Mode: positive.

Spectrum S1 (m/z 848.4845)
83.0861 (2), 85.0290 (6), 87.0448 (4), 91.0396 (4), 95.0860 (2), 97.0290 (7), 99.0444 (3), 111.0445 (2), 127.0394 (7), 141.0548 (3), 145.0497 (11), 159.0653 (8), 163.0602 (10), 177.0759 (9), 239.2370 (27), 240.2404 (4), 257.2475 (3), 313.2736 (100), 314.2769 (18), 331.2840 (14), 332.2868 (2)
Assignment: Ion formula probably C38H74NO19+. Estimated probability 0.69. tR 836 s.
Annotated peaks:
  313.2736: C19H37O3+
  239.2370: C16H31O+
  177.0759: C7H13O5+
  163.0602: C6H11O5+
  159.0653: C7H11O4+
  145.0497: C6H9O4+
  127.0394: C6H7O3+
  97.0290: C5H5O2+
  91.0396: C3H7O3+
  87.0448: C4H7O2+
  85.0290: C4H5O2+

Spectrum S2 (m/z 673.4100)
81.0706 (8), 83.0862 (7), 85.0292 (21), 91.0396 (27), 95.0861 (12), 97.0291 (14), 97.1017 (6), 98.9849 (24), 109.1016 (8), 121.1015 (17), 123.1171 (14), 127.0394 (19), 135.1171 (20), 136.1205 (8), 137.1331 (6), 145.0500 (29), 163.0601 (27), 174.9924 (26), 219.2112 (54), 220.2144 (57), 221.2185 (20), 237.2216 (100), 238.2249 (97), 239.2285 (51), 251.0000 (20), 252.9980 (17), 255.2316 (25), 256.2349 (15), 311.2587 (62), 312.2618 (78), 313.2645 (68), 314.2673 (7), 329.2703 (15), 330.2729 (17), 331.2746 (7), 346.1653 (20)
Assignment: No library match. Formula: undetermined. Small ions: 137.1331 C10H17+, 135.1171 C10H15+, 123.1171 C9H15+, 121.1015 C9H13+, 109.1016 C8H13+, 97.1017 C7H13+, 97.0291 C5H5O2+, 95.0861 C7H11+, 91.0396 C3H7O3+, 85.0292 C4H5O2+, 83.0862 C6H11+, 81.0706 C6H9+. tR 839 s.

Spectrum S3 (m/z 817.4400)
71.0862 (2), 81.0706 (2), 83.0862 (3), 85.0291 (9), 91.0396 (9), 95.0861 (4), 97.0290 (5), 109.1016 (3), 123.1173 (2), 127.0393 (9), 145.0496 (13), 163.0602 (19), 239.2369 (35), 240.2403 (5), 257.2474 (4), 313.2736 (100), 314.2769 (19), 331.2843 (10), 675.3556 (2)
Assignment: Ion formula probably C37H69O19+. This ion alone may not settle the call. Estimated probability 0.52. tR 839 s.
Annotated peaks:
  331.2843: C19H39O4+
  313.2736: C19H37O3+
  239.2369: C16H31O+
  163.0602: C6H11O5+
  145.0496: C6H9O4+
  127.0393: C6H7O3+
  97.0290: C5H5O2+
  95.0861: C7H11+
  91.0396: C3H7O3+
  85.0291: C4H5O2+

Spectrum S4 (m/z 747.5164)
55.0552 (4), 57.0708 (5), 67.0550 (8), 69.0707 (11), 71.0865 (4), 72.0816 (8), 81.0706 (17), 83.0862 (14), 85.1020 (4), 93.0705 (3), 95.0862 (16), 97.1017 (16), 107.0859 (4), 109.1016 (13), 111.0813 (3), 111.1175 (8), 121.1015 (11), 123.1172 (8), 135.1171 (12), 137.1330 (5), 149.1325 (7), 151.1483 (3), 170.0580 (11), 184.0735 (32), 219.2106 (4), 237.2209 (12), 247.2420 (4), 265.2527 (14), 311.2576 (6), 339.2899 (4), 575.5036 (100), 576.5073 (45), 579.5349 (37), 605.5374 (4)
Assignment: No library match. Ranked ion formulas (unconfirmed): C42H71N2O9+ (score 0.15, explains 96%). Small ions: 149.1325 C11H17+, 137.1330 C10H17+, 135.1171 C10H15+, 123.1172 C9H15+, 121.1015 C9H13+, 111.1175 C8H15+, 109.1016 C8H13+, 97.1017 C7H13+, 95.0862 C7H11+, 83.0862 C6H11+, 81.0706 C6H9+, 72.0816 C4H10N+, 69.0707 C5H9+, 67.0550 C5H7+, 57.0708 C4H9+. tR 840 s.

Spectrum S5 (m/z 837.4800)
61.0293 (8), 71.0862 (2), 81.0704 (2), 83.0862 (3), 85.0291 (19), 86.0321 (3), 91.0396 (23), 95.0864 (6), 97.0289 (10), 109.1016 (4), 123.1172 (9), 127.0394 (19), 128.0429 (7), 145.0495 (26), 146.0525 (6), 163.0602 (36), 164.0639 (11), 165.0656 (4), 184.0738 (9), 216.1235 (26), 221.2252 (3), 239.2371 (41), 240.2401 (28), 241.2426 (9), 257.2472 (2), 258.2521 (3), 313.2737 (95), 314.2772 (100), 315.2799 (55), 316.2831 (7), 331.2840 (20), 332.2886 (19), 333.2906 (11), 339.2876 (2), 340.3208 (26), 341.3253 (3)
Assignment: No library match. Formula: undetermined. Small ions: 123.1172 C9H15+, 97.0289 C5H5O2+, 95.0864 C7H11+, 91.0396 C3H7O3+, 85.0291 C4H5O2+, 61.0293 C2H5O2+. tR 841 s.

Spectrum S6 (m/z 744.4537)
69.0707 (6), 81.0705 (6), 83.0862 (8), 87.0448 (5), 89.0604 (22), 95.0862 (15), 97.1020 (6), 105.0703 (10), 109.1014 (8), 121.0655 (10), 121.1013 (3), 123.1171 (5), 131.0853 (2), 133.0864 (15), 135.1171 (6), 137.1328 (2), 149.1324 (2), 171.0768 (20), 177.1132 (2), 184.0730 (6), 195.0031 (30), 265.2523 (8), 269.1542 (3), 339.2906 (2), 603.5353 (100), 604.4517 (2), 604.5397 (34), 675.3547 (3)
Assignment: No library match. Formula: undetermined. Small ions: 171.0768 C7H11N2O3+, 135.1171 C10H15+, 123.1171 C9H15+, 121.0655 C8H9O+, 109.1014 C8H13+, 105.0703 C8H9+, 97.1020 C7H13+, 95.0862 C7H11+, 89.0604 C4H9O2+, 83.0862 C6H11+, 81.0705 C6H9+, 69.0707 C5H9+. Commonly read as 89.0604 (polyethylene glycol unit), though other structures fit. tR 844 s.

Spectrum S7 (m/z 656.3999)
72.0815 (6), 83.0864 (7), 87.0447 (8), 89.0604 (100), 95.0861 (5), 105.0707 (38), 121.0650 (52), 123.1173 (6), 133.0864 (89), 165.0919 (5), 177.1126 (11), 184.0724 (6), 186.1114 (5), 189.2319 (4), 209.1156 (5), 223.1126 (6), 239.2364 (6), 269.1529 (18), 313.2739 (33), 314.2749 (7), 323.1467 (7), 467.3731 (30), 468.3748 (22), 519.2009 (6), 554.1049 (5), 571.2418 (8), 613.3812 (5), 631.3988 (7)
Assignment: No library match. Formula: undetermined. Small ions: 123.1173 C9H15+, 105.0707 C8H9+, 95.0861 C7H11+, 89.0604 C4H9O2+, 87.0447 C4H7O2+, 83.0864 C6H11+, 72.0815 C4H10N+. Commonly read as 89.0604 (polyethylene glycol unit), though other structures fit. tR 851 s.

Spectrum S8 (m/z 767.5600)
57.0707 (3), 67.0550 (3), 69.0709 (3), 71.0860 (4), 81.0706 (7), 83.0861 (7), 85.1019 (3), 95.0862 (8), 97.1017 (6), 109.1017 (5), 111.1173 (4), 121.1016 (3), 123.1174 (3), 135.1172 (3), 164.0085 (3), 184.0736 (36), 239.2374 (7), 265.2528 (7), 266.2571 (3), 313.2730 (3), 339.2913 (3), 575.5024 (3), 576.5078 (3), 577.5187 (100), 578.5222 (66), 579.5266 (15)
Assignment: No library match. Formula: undetermined. Small ions: 109.1017 C8H13+, 97.1017 C7H13+, 95.0862 C7H11+, 83.0861 C6H11+, 81.0706 C6H9+. tR 856 s.

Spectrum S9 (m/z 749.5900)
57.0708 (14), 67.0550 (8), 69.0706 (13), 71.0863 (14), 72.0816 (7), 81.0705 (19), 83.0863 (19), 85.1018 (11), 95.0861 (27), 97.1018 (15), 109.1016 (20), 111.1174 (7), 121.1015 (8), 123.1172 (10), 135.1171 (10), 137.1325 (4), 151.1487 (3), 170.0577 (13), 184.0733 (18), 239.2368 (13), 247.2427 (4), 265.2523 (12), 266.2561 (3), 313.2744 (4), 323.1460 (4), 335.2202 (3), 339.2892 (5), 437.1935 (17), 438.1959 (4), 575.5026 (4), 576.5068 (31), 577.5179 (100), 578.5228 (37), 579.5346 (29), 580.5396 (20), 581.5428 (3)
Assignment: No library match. Formula: undetermined. Small ions: 135.1171 C10H15+, 123.1172 C9H15+, 121.1015 C9H13+, 111.1174 C8H15+, 109.1016 C8H13+, 97.1018 C7H13+, 95.0861 C7H11+, 85.1018 C6H13+, 83.0863 C6H11+, 81.0705 C6H9+, 72.0816 C4H10N+, 71.0863 C5H11+, 69.0706 C5H9+, 67.0550 C5H7+, 57.0708 C4H9+. tR 859 s.

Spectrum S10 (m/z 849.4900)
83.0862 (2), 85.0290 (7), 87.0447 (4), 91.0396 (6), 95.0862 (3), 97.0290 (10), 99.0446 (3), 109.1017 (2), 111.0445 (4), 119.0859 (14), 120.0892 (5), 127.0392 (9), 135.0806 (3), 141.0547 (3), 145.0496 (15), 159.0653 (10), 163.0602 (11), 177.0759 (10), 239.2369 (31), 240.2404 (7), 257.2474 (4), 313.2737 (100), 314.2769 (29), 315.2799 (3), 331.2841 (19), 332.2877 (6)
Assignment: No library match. Formula: undetermined. Small ions: 119.0859 C9H11+, 97.0290 C5H5O2+, 91.0396 C3H7O3+, 85.0290 C4H5O2+. tR 861 s.

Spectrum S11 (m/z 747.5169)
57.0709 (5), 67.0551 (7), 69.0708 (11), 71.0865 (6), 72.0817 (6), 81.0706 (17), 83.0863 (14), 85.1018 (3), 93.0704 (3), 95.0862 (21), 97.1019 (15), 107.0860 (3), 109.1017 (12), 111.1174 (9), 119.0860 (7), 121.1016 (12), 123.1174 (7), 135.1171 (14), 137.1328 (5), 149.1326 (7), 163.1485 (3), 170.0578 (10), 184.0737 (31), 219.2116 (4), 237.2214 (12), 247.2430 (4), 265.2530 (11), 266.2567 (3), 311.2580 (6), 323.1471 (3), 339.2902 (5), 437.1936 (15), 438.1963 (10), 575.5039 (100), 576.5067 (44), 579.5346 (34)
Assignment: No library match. Ranked ion formulas (unconfirmed): C40H76O10P+ (score 0.39, explains 96%); C42H71N2O9+ (score 0.10, explains 96%). Small ions: 149.1326 C11H17+, 137.1328 C10H17+, 135.1171 C10H15+, 123.1174 C9H15+, 121.1016 C9H13+, 119.0860 C9H11+, 111.1174 C8H15+, 109.1017 C8H13+, 97.1019 C7H13+, 95.0862 C7H11+, 83.0863 C6H11+, 81.0706 C6H9+, 72.0817 C4H10N+, 71.0865 C5H11+, 69.0708 C5H9+, 67.0551 C5H7+, 57.0709 C4H9+. tR 862 s.

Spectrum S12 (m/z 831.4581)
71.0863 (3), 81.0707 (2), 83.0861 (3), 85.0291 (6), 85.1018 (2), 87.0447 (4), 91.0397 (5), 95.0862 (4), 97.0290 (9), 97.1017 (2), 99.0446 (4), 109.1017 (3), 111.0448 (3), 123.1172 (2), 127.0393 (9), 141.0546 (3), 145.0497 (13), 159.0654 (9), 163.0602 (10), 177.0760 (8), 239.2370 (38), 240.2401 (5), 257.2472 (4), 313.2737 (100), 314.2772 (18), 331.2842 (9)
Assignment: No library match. Formula: undetermined. Small ions: 97.0290 C5H5O2+, 85.0291 C4H5O2+. tR 862 s.

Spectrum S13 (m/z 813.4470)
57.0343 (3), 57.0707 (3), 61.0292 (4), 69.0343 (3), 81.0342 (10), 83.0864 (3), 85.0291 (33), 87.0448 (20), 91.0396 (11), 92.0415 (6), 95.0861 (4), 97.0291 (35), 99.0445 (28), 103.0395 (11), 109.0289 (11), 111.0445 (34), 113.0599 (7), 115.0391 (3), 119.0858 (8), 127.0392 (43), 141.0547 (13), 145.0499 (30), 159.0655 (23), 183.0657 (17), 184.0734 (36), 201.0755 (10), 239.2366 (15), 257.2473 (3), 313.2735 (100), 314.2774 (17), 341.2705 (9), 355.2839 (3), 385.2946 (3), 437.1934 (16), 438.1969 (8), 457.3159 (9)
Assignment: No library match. Formula: undetermined. Small ions: 119.0858 C9H11+, 111.0445 C6H7O2+, 109.0289 C6H5O2+, 103.0395 C4H7O3+, 99.0445 C5H7O2+, 97.0291 C5H5O2+, 91.0396 C3H7O3+, 87.0448 C4H7O2+, 85.0291 C4H5O2+, 81.0342 C5H5O+. tR 863 s.

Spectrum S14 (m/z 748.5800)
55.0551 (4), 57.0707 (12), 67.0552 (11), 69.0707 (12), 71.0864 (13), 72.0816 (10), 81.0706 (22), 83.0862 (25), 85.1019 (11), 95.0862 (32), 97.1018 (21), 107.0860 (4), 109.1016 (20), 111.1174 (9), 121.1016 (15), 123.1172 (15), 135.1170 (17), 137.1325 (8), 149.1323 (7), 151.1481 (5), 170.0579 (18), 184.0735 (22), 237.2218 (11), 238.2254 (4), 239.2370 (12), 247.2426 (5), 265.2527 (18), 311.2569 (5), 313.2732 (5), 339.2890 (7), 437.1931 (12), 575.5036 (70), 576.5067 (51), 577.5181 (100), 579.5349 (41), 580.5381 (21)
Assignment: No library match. Formula: undetermined. Small ions: 151.1481 C11H19+, 137.1325 C10H17+, 135.1170 C10H15+, 123.1172 C9H15+, 121.1016 C9H13+, 111.1174 C8H15+, 109.1016 C8H13+, 97.1018 C7H13+, 95.0862 C7H11+, 85.1019 C6H13+, 83.0862 C6H11+, 81.0706 C6H9+, 72.0816 C4H10N+, 71.0864 C5H11+, 69.0707 C5H9+, 67.0552 C5H7+, 57.0707 C4H9+. tR 866 s.

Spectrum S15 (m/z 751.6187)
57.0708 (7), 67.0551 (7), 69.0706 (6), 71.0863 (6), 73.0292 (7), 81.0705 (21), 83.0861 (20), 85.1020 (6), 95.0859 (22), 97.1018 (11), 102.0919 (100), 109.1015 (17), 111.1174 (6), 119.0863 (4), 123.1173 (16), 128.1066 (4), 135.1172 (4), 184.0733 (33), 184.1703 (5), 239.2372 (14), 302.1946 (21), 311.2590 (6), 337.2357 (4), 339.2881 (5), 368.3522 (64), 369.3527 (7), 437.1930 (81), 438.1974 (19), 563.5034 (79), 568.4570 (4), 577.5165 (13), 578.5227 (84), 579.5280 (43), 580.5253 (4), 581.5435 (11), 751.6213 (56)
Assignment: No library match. Formula: undetermined. Small ions: 123.1173 C9H15+, 111.1174 C8H15+, 109.1015 C8H13+, 102.0919 C5H12NO+, 97.1018 C7H13+, 95.0859 C7H11+, 85.1020 C6H13+, 83.0861 C6H11+, 81.0705 C6H9+, 73.0292 C3H5O2+, 71.0863 C5H11+, 69.0706 C5H9+, 67.0551 C5H7+, 57.0708 C4H9+. tR 866 s.

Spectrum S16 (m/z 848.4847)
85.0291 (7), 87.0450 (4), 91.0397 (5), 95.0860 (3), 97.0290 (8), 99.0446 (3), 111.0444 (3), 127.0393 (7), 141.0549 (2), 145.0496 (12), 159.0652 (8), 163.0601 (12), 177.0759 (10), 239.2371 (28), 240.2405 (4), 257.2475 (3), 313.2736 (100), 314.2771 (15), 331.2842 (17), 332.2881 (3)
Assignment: Ion formula probably C38H74NO19+. Estimated probability 0.69. tR 867 s.
Annotated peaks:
  331.2842: C19H39O4+
  313.2736: C19H37O3+
  239.2371: C16H31O+
  177.0759: C7H13O5+
  163.0601: C6H11O5+
  159.0652: C7H11O4+
  145.0496: C6H9O4+
  127.0393: C6H7O3+
  97.0290: C5H5O2+
  91.0397: C3H7O3+
  85.0291: C4H5O2+

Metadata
Organism or sample type: Nostoc punctiforme
Mass spectrometer: Q Exactive
Study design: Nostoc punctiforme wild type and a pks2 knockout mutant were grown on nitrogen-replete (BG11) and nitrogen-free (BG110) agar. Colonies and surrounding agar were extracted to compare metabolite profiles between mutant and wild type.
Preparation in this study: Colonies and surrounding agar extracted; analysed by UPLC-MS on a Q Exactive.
Strain: ATCC 29133 (PCC 73102)
Extract: colony and surrounding agar
Genotype: wild type
Project: Nostoc punctiforme ATCC 29133
